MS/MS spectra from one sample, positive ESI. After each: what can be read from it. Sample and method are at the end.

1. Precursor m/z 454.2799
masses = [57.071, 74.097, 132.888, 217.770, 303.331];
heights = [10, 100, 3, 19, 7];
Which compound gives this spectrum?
Best ion formula, uncertain: C24H40NO7+. Another ion of the same compound would help confirm this. Retention time: 7.5 min.
Annotated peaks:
  57.071 C4H9+
  74.097 C4H12N+

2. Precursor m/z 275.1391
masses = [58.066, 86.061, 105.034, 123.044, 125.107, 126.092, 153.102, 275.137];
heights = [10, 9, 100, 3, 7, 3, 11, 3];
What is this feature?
Best ion formula, uncertain: C15H19N2O3+. Retention time: 7.5 min.
Annotated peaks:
  58.066 C3H8N+
  86.061 C4H8NO+ (C11H11NO2 lost)
  105.034 C7H5O+ (C8H14N2O2 lost)
  125.107 C7H13N2+ (C8H6O3 lost)
  153.102 C8H13N2O+ (C7H6O2 lost)
  275.137 C15H19N2O3+ precursor

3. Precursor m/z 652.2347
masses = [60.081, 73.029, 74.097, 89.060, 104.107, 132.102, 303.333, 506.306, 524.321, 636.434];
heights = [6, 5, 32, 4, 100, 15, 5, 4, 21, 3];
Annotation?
Low-mass fragments fit 104.107 C5H14NO+, 74.097 C4H12N+, 73.029 C3H5O2+, 60.081 C3H10N+. Possible markers: 104.107 (choline). No confident formula. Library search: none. Retention time: 7.5 min.

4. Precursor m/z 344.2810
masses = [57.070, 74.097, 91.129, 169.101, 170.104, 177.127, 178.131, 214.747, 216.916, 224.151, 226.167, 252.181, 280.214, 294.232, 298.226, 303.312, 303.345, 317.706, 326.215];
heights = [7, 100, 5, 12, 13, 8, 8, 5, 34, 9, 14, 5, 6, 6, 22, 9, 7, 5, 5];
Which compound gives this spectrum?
Low-mass fragments fit 74.097 C4H12N+, 57.070 C4H9+. No confident formula. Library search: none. Retention time: 7.5 min.

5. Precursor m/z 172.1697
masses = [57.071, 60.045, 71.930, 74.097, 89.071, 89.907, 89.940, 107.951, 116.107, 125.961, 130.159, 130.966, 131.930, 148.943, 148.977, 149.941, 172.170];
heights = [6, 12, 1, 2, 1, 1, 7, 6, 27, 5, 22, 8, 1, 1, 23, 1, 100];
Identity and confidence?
Tentatively N,N-Dibutylacetamide, CCCCN(CCCC)C(C)=O (C10H21NO, [M+H]+). Likely class: Carboxylic acids and derivatives. Retention time: 7.5 min.
Structure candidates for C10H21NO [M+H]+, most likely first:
  N,N-Dibutylacetamide, CCCCN(CCCC)C(C)=O (0.67)
  other (0.33)
Annotated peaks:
  57.071 C4H9+ (C6H13NO lost)
  60.045 C2H6NO+ (C8H16 lost)
  74.097 C4H12N+ (C6H10O lost)
  116.107 C6H14NO+ (C4H8 lost)
  130.159 C8H20N+ (C2H2O lost)
  172.170 C10H22NO+ precursor

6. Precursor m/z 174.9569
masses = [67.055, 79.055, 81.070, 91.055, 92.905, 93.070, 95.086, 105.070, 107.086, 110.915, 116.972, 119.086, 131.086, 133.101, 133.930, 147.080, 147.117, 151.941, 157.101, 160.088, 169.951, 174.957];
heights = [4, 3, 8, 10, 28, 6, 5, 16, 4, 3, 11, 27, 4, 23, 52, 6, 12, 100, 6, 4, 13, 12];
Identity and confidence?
Reads as inorganic or metal-containing ion. Retention time: 7.5 min.

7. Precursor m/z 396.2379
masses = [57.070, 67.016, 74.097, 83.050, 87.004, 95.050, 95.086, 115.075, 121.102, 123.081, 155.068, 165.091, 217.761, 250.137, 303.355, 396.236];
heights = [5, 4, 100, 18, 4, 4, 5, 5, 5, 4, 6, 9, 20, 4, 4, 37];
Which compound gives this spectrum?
Best ion formula, uncertain: C21H34NO6+. Retention time: 7.6 min.
Annotated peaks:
  57.070 C4H9+
  74.097 C4H12N+
  83.050 C5H7O+
  95.050 C6H7O+
  95.086 C7H11+
  115.075 C6H11O2+
  121.102 C9H13+
  123.081 C8H11O+
  165.091 C10H13O2+
  396.236 C21H34NO6+ precursor

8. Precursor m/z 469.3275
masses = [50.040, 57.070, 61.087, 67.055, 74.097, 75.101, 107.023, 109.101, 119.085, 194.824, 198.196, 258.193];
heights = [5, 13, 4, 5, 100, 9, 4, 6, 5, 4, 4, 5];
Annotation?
Low-mass fragments fit 109.101 C8H13+, 74.097 C4H12N+, 57.070 C4H9+. Formula candidates: C25H45N2O6+ (score 0.32, explains 44%). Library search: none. Retention time: 7.6 min.

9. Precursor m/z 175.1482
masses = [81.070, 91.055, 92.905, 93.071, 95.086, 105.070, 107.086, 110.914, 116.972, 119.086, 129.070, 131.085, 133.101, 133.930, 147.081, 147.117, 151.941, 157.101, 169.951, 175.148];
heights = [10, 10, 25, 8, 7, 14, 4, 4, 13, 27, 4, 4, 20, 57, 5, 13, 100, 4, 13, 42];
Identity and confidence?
The ion is C13H19+. May be an in-source fragment. Some main peaks are unassigned, so the spectrum may be mixed. Retention time: 7.6 min.

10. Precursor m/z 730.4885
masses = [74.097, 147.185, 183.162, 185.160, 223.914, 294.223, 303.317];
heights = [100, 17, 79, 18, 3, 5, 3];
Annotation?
Low-mass fragments fit 74.097 C4H12N+. Formula candidates: C42H68NO9+ (score 0.37, explains 57%). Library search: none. Retention time: 7.6 min.

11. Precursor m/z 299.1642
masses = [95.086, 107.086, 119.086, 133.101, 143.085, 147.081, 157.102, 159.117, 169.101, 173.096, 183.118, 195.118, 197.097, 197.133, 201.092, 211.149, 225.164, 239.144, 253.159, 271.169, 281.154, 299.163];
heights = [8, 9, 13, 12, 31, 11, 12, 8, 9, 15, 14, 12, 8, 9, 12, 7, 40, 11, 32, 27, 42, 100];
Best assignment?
Neutral losses: H2O to 281.154, CH2O2 to 253.159, C2H4O2 to 239.144, C2H2O3 to 225.164. Low-mass fragments fit 159.117 C12H15+, 147.081 C10H11O+, 133.101 C10H13+, 119.086 C9H11+, 107.086 C8H11+. No confident formula. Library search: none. Retention time: 7.6 min.

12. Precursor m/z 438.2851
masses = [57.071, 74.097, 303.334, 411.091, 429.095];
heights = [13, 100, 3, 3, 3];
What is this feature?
Best ion formula, uncertain: C24H40NO6+. A better scan would help confirm this. Retention time: 7.7 min.
Annotated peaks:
  57.071 C4H9+
  74.097 C4H12N+

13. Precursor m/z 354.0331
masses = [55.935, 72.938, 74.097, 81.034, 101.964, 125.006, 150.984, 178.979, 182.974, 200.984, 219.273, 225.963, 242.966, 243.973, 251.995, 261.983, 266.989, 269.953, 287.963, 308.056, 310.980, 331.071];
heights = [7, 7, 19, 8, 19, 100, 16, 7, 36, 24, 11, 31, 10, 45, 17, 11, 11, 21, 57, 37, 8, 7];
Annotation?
Reads as inorganic or metal-containing ion. Retention time: 7.7 min.

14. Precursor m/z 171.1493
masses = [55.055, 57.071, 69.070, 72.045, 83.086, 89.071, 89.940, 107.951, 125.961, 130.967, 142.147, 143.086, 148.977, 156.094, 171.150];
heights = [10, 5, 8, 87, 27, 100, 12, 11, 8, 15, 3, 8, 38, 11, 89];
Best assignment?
C9H19N2O+; most likely C9H18N2O as [M+H]+. No structure assigned. Retention time: 7.7 min.
Structure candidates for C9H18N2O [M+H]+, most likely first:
  3-Cyclohexyl-1,1-dimethylurea, CN(C)C(=O)NC1CCCCC1 (0.49)
  other (0.51)
Annotated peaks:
  55.055 C4H7+ (C5H12N2O lost)
  57.071 C4H9+ (C5H10N2O lost)
  69.070 C5H9+ (C4H10N2O lost)
  72.045 C3H6NO+ (C6H13N lost)
  83.086 C6H11+ (C3H8N2O lost)
  89.071 C3H9N2O+ (C6H10 lost)
  171.150 C9H19N2O+ precursor

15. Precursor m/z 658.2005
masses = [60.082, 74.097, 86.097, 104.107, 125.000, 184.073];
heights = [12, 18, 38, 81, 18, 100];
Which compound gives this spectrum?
Low-mass fragments fit 104.107 C5H14NO+, 86.097 C5H12N+, 74.097 C4H12N+. Possible markers: 104.107 (choline). Formula candidates: C23H43NNaO15P2+ (score 0.19, explains 79%). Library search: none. Retention time: 7.7 min.

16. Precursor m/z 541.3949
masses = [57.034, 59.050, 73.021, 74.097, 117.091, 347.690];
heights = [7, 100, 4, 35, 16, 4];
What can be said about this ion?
[M+H]+ of C27H56O10, probably PPG (9), CC(O)COC(C)COC(C)COC(C)COC(C)COC(C)COC(C)COC(C)COC(C)CO. Likely class: Organooxygen compounds. Retention time: 7.7 min.
Structure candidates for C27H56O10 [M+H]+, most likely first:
  PPG (9), CC(O)COC(C)COC(C)COC(C)COC(C)COC(C)COC(C)COC(C)COC(C)CO (0.72)
  other (0.28)
Annotated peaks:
  57.034 C3H5O+
  59.050 C3H7O+
  117.091 C6H13O2+

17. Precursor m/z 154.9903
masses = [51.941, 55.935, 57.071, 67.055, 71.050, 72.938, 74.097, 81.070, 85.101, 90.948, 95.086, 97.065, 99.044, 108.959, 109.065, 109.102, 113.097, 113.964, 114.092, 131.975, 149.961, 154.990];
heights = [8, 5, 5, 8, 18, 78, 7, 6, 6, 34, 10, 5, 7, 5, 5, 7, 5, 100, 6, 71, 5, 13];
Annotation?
Reads as inorganic or metal-containing ion. Retention time: 7.7 min.

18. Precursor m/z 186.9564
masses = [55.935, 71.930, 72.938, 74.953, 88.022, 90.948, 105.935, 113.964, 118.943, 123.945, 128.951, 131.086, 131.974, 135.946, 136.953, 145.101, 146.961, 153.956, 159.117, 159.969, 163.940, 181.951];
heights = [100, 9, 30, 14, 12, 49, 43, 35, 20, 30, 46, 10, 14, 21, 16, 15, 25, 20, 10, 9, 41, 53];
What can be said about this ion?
Reads as inorganic or metal-containing ion. Retention time: 7.8 min.

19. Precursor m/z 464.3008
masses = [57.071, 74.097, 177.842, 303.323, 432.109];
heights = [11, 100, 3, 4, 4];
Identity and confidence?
Best ion formula, uncertain: C26H42NO6+. A better scan would help confirm this. Retention time: 7.8 min.
Annotated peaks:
  57.071 C4H9+

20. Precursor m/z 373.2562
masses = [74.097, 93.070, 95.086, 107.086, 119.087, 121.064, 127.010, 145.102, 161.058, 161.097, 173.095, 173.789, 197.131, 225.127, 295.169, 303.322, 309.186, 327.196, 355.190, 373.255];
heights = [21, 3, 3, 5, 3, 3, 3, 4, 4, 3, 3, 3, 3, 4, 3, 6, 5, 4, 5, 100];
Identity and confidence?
Best ion formula, uncertain: C18H38NaO6+. Another ion of the same compound would help confirm this. Retention time: 7.8 min.

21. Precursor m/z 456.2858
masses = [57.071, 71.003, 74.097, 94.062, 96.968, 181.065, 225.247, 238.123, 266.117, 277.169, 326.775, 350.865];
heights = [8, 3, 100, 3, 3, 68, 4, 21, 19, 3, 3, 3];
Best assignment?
Formula candidates: C26H38N3O4+ (score 0.55, explains 55%). Top candidate: [M+H]+ of C26H37N3O4. If C26H38N3O4+: main product ions: 238.123 C16H16NO+, 181.065 C13H9O+, 74.097 C4H12N+, 57.071 C4H9+. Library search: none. Retention time: 7.8 min.

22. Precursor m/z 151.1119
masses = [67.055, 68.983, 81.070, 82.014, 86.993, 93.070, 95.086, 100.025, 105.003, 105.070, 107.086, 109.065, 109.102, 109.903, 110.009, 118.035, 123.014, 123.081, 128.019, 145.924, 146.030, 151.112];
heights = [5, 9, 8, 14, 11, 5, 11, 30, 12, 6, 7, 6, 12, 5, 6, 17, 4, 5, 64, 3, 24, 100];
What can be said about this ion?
The ion is C10H15O+. Some main peaks are unassigned, so the spectrum may be mixed. Retention time: 7.8 min.

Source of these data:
Source given for the study: environmental samples
Acquired on: Q Exactive HF
Preparation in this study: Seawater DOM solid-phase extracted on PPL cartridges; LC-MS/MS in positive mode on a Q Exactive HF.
Sample metadata: method: LC-MS/MS positive mode, Q Exactive HF; material: seawater dissolved organic matter; setting: incubation experiment E2; extract: PPL solid-phase extraction
Title: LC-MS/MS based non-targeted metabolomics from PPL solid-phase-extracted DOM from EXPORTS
